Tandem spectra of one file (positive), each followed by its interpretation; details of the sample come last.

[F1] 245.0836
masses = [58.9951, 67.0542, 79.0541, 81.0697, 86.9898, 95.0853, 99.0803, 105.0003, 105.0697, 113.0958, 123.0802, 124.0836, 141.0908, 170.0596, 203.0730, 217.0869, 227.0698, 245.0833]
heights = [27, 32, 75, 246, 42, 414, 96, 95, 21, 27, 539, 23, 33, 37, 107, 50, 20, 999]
Tentative composition C11H17O4S+. Estimated probability 0.83. Retention time: 235 s.
Assigned peaks: m/z 245.0833 precursor; m/z 203.0730 C9H15O3S+ (C2H2O lost); m/z 141.0908 C8H13O2+; m/z 123.0802 C8H11O+; m/z 113.0958 C7H13O+; m/z 105.0003 C3H5O2S+; m/z 99.0803 C6H11O+; m/z 95.0853 C7H11+; m/z 86.9898 C3H3OS+; m/z 81.0697 C6H9+; m/z 79.0541 C6H7+; m/z 67.0542 C5H7+; m/z 58.9951 C2H3S+
Structure candidates for C11H16O4S [M+H]+, most likely first: 5-(1-methylsulfonylcyclobutyl)cyclohexane-1,3-dione, CS(=O)(=O)C1(C2CC(=O)CC(=O)C2)CCC1, p=0.10; 5-(1-ethylsulfonylcyclopropyl)cyclohexane-1,3-dione, CCS(=O)(=O)C1(C2CC(=O)CC(=O)C2)CC1, p=0.08; CC(=O)CC1COC2C(SC(C)=O)COC12, p=0.03; other, p=0.79

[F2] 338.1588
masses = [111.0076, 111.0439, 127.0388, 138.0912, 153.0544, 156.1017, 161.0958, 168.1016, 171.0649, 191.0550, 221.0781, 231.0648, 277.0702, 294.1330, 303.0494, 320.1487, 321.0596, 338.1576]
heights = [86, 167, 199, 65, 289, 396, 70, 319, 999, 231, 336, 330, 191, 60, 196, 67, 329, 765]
Ion C17H24NO6+, likely [M+H]+ of C17H23NO6; structure open. This scan alone may not settle the call. Estimated probability 0.72. Retention time: 234 s.
Assigned peaks: m/z 338.1576 precursor; m/z 320.1487 C17H22NO5+ (H2O lost); m/z 294.1330 C15H20NO5+ (C2H4O lost); m/z 191.0550 C7H11O6+; m/z 171.0649 C8H11O4+; m/z 168.1016 C9H14NO2+; m/z 161.0958 C11H13O+; m/z 156.1017 C8H14NO2+; m/z 153.0544 C8H9O3+; m/z 138.0912 C8H12NO+; m/z 127.0388 C6H7O3+; m/z 111.0439 C6H7O2+; m/z 111.0076 C5H3O3+

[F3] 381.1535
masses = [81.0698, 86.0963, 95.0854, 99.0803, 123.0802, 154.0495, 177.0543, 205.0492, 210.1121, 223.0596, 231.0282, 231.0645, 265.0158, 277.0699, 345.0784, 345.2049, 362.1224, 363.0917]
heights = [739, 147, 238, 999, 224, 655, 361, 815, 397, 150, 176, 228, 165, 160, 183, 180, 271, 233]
By mass alone: 154.0495 C7H8NO3+, 123.0802 C8H11O+, 99.0803 C6H11O+, 95.0854 C7H11+, 86.0963 C5H12N+, 81.0698 C6H9+. No confident formula. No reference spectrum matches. Retention time: 229 s.

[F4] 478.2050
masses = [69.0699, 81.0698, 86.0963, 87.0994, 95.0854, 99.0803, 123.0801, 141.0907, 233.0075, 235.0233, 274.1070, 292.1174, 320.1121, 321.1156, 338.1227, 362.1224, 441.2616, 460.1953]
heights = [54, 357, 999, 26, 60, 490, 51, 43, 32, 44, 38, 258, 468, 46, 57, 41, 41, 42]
Formula candidates: C24H32NO9+ 0.68. If C24H32NO9+: fragment formulas: 460.1953 C24H30NO8+, 362.1224 C18H20NO7+, 338.1227 C16H20NO7+, 320.1121 C16H18NO6+, 292.1174 C15H18NO5+, 235.0233 C11H7O6+, 141.0907 C8H13O2+, 123.0801 C8H11O+, 99.0803 C6H11O+, 95.0854 C7H11+, 86.0963 C5H12N+, 81.0698 C6H9+, 69.0699 C5H9+. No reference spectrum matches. Retention time: 241 s.

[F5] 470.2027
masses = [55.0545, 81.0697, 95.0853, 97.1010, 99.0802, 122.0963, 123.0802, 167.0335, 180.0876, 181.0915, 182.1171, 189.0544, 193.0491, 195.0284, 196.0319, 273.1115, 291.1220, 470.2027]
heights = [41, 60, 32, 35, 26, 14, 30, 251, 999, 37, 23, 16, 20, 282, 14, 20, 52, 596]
By mass alone: 81.0697 C6H9+. No confident formula. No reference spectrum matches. Retention time: 233 s.

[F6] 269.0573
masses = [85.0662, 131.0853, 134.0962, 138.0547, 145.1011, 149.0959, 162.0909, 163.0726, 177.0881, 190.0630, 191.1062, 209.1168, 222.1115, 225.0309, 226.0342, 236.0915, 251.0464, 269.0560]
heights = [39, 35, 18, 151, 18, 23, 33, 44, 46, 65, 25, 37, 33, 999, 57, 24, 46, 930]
Tentative composition C13H14ClO4+. Estimated probability 0.67. Retention time: 230 s.
Assigned peaks: m/z 269.0560 precursor; m/z 251.0464 C13H12ClO3+ (H2O lost); m/z 225.0309 C11H10ClO3+ (C2H4O lost)
Structure candidates for C13H13ClO4 [M+H]+, most likely first: Cc1cc(O)c2c(=O)cc(CC(C)O)oc2c1Cl, p=0.18; Cc1cc(O)c(Cl)c2oc(CC(C)O)cc(=O)c12 (in silico), p=0.04; Cc1c(Cl)c(O)cc2oc(CC(C)O)cc(=O)c12 (in silico), p=0.03; other, p=0.75

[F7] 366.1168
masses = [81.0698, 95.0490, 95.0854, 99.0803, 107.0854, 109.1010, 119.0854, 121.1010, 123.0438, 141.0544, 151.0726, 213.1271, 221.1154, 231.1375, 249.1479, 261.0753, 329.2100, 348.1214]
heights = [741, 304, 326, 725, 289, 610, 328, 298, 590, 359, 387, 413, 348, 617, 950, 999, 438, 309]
By mass alone: 141.0544 C7H9O3+, 123.0438 C7H7O2+, 119.0854 C9H11+, 109.1010 C8H13+, 107.0854 C8H11+, 99.0803 C6H11O+, 95.0854 C7H11+, 95.0490 C6H7O+, 81.0698 C6H9+. No confident formula. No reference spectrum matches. Retention time: 228 s.

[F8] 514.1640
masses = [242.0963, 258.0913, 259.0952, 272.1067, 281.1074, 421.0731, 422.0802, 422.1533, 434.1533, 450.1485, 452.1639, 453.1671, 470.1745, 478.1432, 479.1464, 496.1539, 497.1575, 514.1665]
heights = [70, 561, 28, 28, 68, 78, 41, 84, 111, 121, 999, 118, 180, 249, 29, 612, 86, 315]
Neutral losses: H2O to 496.1539, 2 H2O to 478.1432, CO2 to 470.1745, CH2O2 + H2O to 450.1485. Formula candidates: C25H28N3O7S+ 0.09. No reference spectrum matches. Retention time: 236 s.

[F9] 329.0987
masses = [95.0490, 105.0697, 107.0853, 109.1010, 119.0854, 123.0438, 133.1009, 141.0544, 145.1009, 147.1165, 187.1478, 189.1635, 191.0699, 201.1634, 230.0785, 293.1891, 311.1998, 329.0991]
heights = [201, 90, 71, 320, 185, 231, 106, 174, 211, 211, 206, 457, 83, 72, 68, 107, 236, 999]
Ion C16H18NaO6+, likely [M+Na]+ of C16H18O6; structure open. This scan alone may not settle the call. Estimated probability 0.88. Retention time: 234 s.
Assigned peaks: m/z 329.0991 precursor; m/z 230.0785 C10H14O6+•; m/z 191.0699 C11H11O3+; m/z 147.1165 C11H15+; m/z 145.1009 C11H13+; m/z 141.0544 C7H9O3+; m/z 133.1009 C10H13+; m/z 123.0438 C7H7O2+; m/z 119.0854 C9H11+; m/z 109.1010 C8H13+; m/z 107.0853 C8H11+; m/z 105.0697 C8H9+; m/z 95.0490 C6H7O+

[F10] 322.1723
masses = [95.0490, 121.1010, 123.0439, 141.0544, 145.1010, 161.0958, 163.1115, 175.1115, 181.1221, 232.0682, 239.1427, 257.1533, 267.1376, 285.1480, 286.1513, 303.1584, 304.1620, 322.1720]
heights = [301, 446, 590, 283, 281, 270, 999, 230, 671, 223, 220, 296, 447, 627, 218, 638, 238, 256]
Ion C18H25O5+, likely [M+H]+ of C18H24O5; structure open. The selected precursor is its M+1 isotope peak. Estimated probability 0.79. Retention time: 233 s.

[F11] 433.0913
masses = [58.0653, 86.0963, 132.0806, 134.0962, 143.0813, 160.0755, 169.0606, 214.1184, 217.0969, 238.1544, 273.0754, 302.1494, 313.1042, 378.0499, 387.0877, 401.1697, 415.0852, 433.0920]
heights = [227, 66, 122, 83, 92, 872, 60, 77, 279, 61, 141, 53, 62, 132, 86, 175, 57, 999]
By mass alone: 169.0606 C7H9N2O3+, 143.0813 C6H11N2O2+, 134.0962 C9H12N+, 132.0806 C9H10N+, 86.0963 C5H12N+, 58.0653 C3H8N+. Formula candidates: C17H17N6O6S+ 0.19. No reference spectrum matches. Retention time: 227 s.

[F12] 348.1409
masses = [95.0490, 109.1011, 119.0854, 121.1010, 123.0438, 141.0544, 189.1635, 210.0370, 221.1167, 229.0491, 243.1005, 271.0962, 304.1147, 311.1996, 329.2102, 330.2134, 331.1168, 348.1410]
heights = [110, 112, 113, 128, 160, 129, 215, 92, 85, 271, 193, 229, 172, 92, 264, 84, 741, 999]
Ion C16H23NNaO6+, likely [M+Na]+ of C16H23NO6; structure open. This scan alone may not settle the call. Estimated probability 0.92. Retention time: 236 s.
Assigned peaks: m/z 348.1410 precursor; m/z 304.1147 C14H19NNaO5+ (C2H4O lost); m/z 271.0962 C16H15O4+ (H8NNaO2 lost); m/z 243.1005 C15H15O3+; m/z 229.0491 C13H9O4+; m/z 221.1167 C13H17O3+; m/z 210.0370 C7H9NNaO5+; m/z 189.1635 C14H21+; m/z 141.0544 C7H9O3+; m/z 123.0438 C7H7O2+; m/z 119.0854 C9H11+; m/z 109.1011 C8H13+; m/z 95.0490 C6H7O+

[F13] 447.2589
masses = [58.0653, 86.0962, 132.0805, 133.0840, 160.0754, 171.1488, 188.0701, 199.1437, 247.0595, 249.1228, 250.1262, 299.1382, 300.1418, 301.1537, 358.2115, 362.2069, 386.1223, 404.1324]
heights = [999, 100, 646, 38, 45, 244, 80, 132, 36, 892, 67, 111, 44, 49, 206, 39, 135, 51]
Tentative composition C23H35N4O5+. Estimated probability 0.59. Retention time: 230 s.
Assigned peaks: m/z 358.2115 C20H28N3O3+ (C3H7NO2 lost); m/z 301.1537 C17H21N2O3+; m/z 299.1382 C17H19N2O3+; m/z 249.1228 C13H17N2O3+; m/z 199.1437 C10H19N2O2+; m/z 188.0701 C11H10NO2+; m/z 171.1488 C9H19N2O+; m/z 160.0754 C10H10NO+; m/z 132.0805 C9H10N+; m/z 86.0962 C5H12N+; m/z 58.0653 C3H8N+

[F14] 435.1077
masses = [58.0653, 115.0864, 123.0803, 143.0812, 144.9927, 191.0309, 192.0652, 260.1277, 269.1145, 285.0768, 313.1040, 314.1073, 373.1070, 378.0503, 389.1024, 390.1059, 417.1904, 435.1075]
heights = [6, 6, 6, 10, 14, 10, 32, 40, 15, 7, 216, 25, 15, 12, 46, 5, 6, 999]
Likely Sumalarin C, CC1CCCC(SCC(O)C(=O)O)CC(=O)c2c(O)cc(O)cc2CC(=O)O1 or a close isomer (C19H24O8S, [M+Na]+). Likely class: Macrolides and analogues. Estimated probability 0.87. Retention time: 230 s.
Assigned peaks: m/z 435.1075 precursor; m/z 389.1024 C18H22NaO6S+ (CH2O2 lost); m/z 373.1070 C18H22NaO5S+ (CH2O3 lost); m/z 313.1040 C16H18NaO5+; m/z 269.1145 C15H18NaO3+; m/z 191.0309 C8H8NaO4+; m/z 144.9927 C3H6NaO3S+
Structure candidates for C19H24O8S [M+Na]+, most likely first: Sumalarin C, CC1CCCC(SCC(O)C(=O)O)CC(=O)c2c(O)cc(O)cc2CC(=O)O1, p=0.36; other, p=0.64

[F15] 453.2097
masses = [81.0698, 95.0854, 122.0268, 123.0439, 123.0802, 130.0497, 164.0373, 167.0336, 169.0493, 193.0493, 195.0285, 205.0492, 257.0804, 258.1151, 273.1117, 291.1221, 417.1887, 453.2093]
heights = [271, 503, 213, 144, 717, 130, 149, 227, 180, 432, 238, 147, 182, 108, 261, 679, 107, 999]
Tentative composition C22H30N4NaO5+. Another ion of the same compound would help confirm this. Estimated probability 0.67. Retention time: 231 s.
Assigned peaks: m/z 453.2093 precursor; m/z 291.1221 C16H19O5+; m/z 273.1117 C16H17O4+; m/z 257.0804 C15H13O4+; m/z 205.0492 C11H9O4+; m/z 195.0285 C9H7O5+; m/z 193.0493 C10H9O4+; m/z 169.0493 C8H9O4+; m/z 167.0336 C8H7O4+; m/z 130.0497 C5H8NO3+; m/z 123.0802 C8H11O+; m/z 123.0439 C7H7O2+; m/z 95.0854 C7H11+; m/z 81.0698 C6H9+

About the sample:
Source: Alternaria
Mass spectrometer: Q Exactive
Study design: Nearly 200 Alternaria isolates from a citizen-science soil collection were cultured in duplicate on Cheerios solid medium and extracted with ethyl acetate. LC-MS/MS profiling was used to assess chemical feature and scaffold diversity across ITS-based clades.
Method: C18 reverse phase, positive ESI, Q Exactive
Material: fungal culture extract
Time: 3 weeks
Extract: ethyl acetate
Title: Chemical and Genetic Fungal Diversity
Repository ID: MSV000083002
